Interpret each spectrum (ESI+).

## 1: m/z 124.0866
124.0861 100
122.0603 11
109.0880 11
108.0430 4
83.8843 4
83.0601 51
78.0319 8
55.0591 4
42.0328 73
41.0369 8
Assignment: Ion formula C6H10N3+; adduct and structure open. This scan alone may not settle the call. tR 14.8 min.
Assigned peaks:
42.0328 = C2H4N+ (loss of C4H6N2)
83.0601 = C4H7N2+ (loss of C2H3N)
124.0861 = precursor

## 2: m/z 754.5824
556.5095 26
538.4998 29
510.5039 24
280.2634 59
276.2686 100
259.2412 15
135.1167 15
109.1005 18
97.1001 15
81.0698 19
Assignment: Likely formula C43H79NO9 ([M+H]+, ion C43H80NO9+). tR 15.0 min.
Assigned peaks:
81.0698 = C6H9+
97.1001 = C7H13+
109.1005 = C8H13+
135.1167 = C10H15+
259.2412 = C19H31+
276.2686 = C19H34N+
280.2634 = C18H34NO+
510.5039 = C36H64N+
556.5095 = C37H66NO2+

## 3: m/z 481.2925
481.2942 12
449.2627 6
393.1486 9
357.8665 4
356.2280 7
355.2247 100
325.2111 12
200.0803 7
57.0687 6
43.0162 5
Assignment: Likely formula C28H42O5 ([M+Na]+, ion C28H42NaO5+). This scan alone may not settle the call. tR 15.0 min.
Possible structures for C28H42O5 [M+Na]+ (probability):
29% Chaxine B, CC(C)C(C)C=CC(C)C1CCC2C(=CC(=O)OC3(C)CCC(O)CC3=O)C(=O)CCC21C
71% none of these

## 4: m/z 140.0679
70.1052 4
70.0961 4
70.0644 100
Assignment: Tentative composition C5H11NNaO2+. This scan alone may not settle the call. tR 15.1 min.
Assigned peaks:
70.0644 = C4H8N+ (loss of CH3NaO2)

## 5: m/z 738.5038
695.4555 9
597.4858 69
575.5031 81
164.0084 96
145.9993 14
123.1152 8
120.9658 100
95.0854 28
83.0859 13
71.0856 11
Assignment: Ion formula C39H74NNaO8P+; adduct and structure open. Class: Glycerophospholipids. tR 15.1 min.
Assigned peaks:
71.0856 = C5H11+
83.0859 = C6H11+
95.0854 = C7H11+
145.9993 = C4H5NO3P+
164.0084 = C2H8NNaO4P+
575.5031 = C37H67O4+

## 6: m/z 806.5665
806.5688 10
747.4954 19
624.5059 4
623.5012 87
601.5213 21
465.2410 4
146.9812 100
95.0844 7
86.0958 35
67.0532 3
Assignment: Likely formula C44H82NO8P ([M+Na]+, ion C44H82NNaO8P+). Class: Glycerophospholipids. tR 15.2 min.
Assigned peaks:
86.0958 = C5H12N+
95.0844 = C7H11+
146.9812 = C2H5NaO4P+
601.5213 = C42H67NO+•
806.5688 = precursor

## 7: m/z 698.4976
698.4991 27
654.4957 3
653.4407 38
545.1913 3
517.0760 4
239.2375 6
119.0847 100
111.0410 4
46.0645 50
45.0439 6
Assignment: Losses from the precursor: C2H7N to 653.4407. Tentative formulas, best first: C42H68NO7+ (51% of fragment height). The first would be C42H67NO7 as [M+H]+. Under C42H68NO7+: assigned ions: 653.4407 C40H61O7+, 119.0847 C9H11+, 46.0645 C2H8N+. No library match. tR 15.5 min.

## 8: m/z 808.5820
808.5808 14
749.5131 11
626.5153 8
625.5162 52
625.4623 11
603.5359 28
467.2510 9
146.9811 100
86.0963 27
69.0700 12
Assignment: Ion formula C44H84NNaO8P+; adduct and structure open. Class: Glycerophospholipids. tR 15.6 min.
Assigned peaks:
69.0700 = C5H9+
86.0963 = C5H12N+
146.9811 = C2H5NaO4P+
467.2510 = C23H41NaO6P+
603.5359 = C42H69NO+•
808.5808 = precursor

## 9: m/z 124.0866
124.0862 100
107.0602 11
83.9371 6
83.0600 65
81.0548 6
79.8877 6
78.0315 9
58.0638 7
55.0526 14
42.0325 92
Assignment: Ion formula C6H10N3+; adduct and structure open. This scan alone may not settle the call. tR 15.6 min.

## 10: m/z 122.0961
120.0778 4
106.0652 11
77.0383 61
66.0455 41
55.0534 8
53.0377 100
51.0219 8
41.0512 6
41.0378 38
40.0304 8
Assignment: Tentative composition C8H12N+. This scan alone may not settle the call. tR 15.7 min.
Assigned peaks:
41.0378 = C3H5+ (loss of C5H7N)
51.0219 = C4H3+ (loss of C4H9N)
53.0377 = C4H5+ (loss of C4H7N)
55.0534 = C4H7+ (loss of C4H5N)
77.0383 = C6H5+ (loss of C2H7N)
106.0652 = C7H8N+ (loss of CH4)

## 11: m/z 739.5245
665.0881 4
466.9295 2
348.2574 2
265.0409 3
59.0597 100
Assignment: Tentative composition C44H71N2O7+. Another ion of the same compound would help confirm this. tR 15.9 min.
Assigned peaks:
59.0597 = C2H7N2+

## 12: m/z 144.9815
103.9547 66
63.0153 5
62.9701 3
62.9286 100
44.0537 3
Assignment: Reads as inorganic or metal-containing ion. This scan alone may not settle the call. tR 16.0 min.

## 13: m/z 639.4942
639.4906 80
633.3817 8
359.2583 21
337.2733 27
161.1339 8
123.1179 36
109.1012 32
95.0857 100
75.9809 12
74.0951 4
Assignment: Tentative composition C39H68NaO5+. This scan alone may not settle the call. tR 16.1 min.
Assigned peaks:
95.0857 = C7H11+
109.1012 = C8H13+
337.2733 = C21H37O3+
359.2583 = C23H35O3+
639.4906 = precursor

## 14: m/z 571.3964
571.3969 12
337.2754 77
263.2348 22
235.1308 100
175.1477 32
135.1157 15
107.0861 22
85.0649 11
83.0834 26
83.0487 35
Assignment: Tentative composition C33H56NaO6+. tR 16.1 min.
Assigned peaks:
83.0487 = C5H7O+
85.0649 = C5H9O+
107.0861 = C8H11+
135.1157 = C10H15+
175.1477 = C13H19+
235.1308 = C12H20NaO3+
263.2348 = C16H32NaO+
571.3969 = precursor

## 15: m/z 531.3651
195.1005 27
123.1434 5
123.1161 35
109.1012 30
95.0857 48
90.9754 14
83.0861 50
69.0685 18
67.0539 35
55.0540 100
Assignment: Tentative composition C30H52NaO6+. tR 16.1 min.
Assigned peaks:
55.0540 = C4H7+
67.0539 = C5H7+
83.0861 = C6H11+
95.0857 = C7H11+
109.1012 = C8H13+
123.1161 = C9H15+
195.1005 = C11H15O3+

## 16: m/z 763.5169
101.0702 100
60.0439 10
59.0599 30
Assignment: Fragments with one fitting formula: 101.0702 C4H9N2O+, 60.0439 C2H6NO+, 59.0599 C2H7N2+. Formula: undetermined. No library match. tR 16.3 min.

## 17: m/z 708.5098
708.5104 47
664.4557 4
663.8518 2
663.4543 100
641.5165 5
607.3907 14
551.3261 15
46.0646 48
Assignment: Fragments with one fitting formula: 46.0646 C2H8N+. Tentative formulas, best first: C44H71NO4P+ (70% of fragment height). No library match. tR 16.3 min.

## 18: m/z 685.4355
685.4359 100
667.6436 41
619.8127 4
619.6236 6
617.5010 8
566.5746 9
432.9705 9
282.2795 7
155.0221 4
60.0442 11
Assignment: Tentative composition C42H63NaO4P+. Another ion of the same compound would help confirm this. tR 16.4 min.

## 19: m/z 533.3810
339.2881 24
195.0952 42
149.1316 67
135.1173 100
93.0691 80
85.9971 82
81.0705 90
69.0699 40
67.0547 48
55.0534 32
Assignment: Fragments with one fitting formula: 149.1316 C11H17+, 93.0691 C7H9+, 69.0699 C5H9+. Formula: undetermined. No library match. tR 16.5 min.

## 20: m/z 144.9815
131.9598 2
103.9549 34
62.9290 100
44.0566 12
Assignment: Ion formula C2H7ClO3P+; adduct and structure open. This scan alone may not settle the call. Much of the strong signal is not assigned to this ion. tR 16.5 min.

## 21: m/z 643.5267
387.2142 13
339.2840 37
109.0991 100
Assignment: Tentative composition C39H72NaO5+. tR 16.5 min.

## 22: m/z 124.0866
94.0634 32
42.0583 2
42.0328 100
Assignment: Tentative composition C6H10N3+. tR 16.6 min.
Possible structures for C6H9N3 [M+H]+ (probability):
26% benzene-1,3,5-triamine, Nc1cc(N)cc(N)c1
74% none of these
Assigned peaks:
42.0328 = C2H4N+ (loss of C4H6N2)

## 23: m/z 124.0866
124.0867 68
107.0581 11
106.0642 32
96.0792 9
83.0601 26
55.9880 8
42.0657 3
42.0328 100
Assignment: Likely formula C6H9N3 ([M+H]+, ion C6H10N3+). This scan alone may not settle the call. tR 16.6 min.
Possible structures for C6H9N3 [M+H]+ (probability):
36% 3,3'-Iminobispropanenitrile, N#CCCNCCC#N
23% 2,5-dimethylpyrimidin-4-amine, Cc1ncc(C)c(N)n1
41% none of these
Assigned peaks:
42.0328 = C2H4N+ (loss of C4H6N2)
83.0601 = C4H7N2+ (loss of C2H3N)
124.0867 = precursor

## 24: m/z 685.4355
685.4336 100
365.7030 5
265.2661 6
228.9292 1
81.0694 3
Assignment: Ion formula C42H63NaO4P+; adduct and structure open. Another ion of the same compound would help confirm this. tR 16.8 min.

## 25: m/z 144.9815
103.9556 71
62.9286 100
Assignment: Ion formula C2H7ClO3P+; adduct and structure open. This scan alone may not settle the call. Much of the strong signal is not assigned to this ion. tR 16.8 min.

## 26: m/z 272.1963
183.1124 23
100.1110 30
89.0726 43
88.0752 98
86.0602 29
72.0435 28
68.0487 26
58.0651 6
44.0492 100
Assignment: Tentative composition C13H26N3O3+. This scan alone may not settle the call. tR 16.9 min.
Assigned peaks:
44.0492 = C2H6N+
58.0651 = C3H8N+
68.0487 = C4H6N+
72.0435 = C3H6NO+
86.0602 = C4H8NO+
88.0752 = C4H10NO+
100.1110 = C6H14N+
183.1124 = C9H15N2O2+ (loss of C4H11NO)

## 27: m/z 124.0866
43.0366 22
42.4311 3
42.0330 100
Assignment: Likely formula C6H9N3 ([M+H]+, ion C6H10N3+). tR 16.9 min.
Possible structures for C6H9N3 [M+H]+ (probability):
33% benzene-1,3,5-triamine, Nc1cc(N)cc(N)c1
6% 3,3'-Iminobispropanenitrile, N#CCCNCCC#N
5% benzene-1,2,4-triamine, Nc1ccc(N)c(N)c1
3% 2-amino-4,6-dimethylpyrimidine, Cc1cc(C)nc(N)n1
53% none of these
Assigned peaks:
42.0330 = C2H4N+ (loss of C4H6N2)

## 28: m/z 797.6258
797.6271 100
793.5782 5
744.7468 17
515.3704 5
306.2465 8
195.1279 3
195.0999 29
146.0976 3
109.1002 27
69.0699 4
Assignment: Ion formula C48H86NaO7+; adduct and structure open. This scan alone may not settle the call. tR 16.9 min.

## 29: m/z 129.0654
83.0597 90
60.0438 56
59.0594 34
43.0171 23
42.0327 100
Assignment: Ion formula C5H9N2O2+; adduct and structure open. tR 17.0 min.
Assigned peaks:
43.0171 = C2H3O+ (loss of C3H6N2O)
59.0594 = C2H7N2+ (loss of C3H2O2)
60.0438 = C2H6NO+ (loss of C3H3NO)
83.0597 = C4H7N2+ (loss of CH2O2)

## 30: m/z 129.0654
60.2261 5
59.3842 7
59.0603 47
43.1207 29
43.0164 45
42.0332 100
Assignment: Tentative composition C5H9N2O2+. tR 17.1 min.
Possible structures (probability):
9% CC(=O)NCC(N)C(=O)O as [M+H-H2O]+
4% N-(2-oxoazetidin-3-yl)acetamide, CC(=O)NC1CNC1=O as [M+H]+
87% none of these
Assigned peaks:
42.0332 = C2H4N+ (loss of C3H5NO2)
59.0603 = C2H7N2+ (loss of C3H2O2)

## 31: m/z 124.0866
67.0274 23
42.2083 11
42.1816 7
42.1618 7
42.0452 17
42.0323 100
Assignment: Tentative composition C6H10N3+. Much of the strong signal is not assigned to this ion. tR 17.2 min.

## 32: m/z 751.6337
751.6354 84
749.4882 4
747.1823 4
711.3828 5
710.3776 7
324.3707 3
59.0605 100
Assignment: Fragments with one fitting formula: 59.0605 C2H7N2+. Tentative formulas, best first: C48H83N2O4+ (38% of fragment height). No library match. tR 17.3 min.

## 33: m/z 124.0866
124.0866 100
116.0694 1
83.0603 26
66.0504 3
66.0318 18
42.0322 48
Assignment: Ion formula C6H10N3+; adduct and structure open. This scan alone may not settle the call. tR 17.5 min.

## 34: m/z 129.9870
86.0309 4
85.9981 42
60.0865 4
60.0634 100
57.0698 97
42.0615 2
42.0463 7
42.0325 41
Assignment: Losses from the precursor: CO2 to 85.9981. Formula: undetermined. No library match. tR 17.6 min.

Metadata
Sample origin: Aspergillus section Flavi
Mass spectrometer: Agilent Quadrupole Time-of-Flight LC/MS
Time: 7 days
Extract: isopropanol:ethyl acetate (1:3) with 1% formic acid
Medium: Czapek yeast agar (CYA)
Material: agar culture plugs
Project: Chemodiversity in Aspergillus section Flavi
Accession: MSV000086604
